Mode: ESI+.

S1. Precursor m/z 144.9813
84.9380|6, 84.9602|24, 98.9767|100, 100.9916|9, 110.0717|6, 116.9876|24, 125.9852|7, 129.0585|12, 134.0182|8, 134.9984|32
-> Reads as inorganic or metal-containing ion. Confidence 0.80. Retention 2.2 min.

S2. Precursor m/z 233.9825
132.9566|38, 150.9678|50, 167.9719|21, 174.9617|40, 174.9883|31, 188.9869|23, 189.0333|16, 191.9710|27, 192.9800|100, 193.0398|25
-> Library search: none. No formula scored well. Losses from the precursor: C2H2O to 191.9710. Retention 2.2 min.

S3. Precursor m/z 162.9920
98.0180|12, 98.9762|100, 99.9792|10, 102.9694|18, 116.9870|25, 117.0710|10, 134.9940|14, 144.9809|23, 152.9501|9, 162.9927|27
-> Reads as inorganic or metal-containing ion. Confidence 0.80. Retention 2.2 min.

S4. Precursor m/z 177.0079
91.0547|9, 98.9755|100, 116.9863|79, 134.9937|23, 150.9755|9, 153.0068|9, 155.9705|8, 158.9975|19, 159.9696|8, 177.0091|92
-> Reads as inorganic or metal-containing ion. Confidence 0.80. Retention 2.2 min.

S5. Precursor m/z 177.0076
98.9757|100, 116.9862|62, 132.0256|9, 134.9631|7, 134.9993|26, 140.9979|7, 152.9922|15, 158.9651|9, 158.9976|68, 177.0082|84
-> Reads as inorganic or metal-containing ion. Confidence 0.80. Retention 2.3 min.

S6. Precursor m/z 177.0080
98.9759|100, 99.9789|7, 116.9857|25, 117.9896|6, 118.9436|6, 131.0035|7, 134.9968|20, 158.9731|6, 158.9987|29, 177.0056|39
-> Reads as inorganic or metal-containing ion. Confidence 0.80. Retention 2.3 min.

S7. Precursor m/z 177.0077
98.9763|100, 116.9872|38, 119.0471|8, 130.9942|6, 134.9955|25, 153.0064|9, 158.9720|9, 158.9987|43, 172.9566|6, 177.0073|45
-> Reads as inorganic or metal-containing ion. Confidence 0.80. Retention 2.3 min.

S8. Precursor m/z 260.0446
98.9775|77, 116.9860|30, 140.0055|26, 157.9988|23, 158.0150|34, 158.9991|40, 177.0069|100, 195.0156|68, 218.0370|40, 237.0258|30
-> Probably not a sample metabolite as such: calcium adduct ion, CaC8H14NO6+. Confidence 0.95. Retention 2.3 min.

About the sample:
MS platform: maXis
This injection: run type: pooled QC
Data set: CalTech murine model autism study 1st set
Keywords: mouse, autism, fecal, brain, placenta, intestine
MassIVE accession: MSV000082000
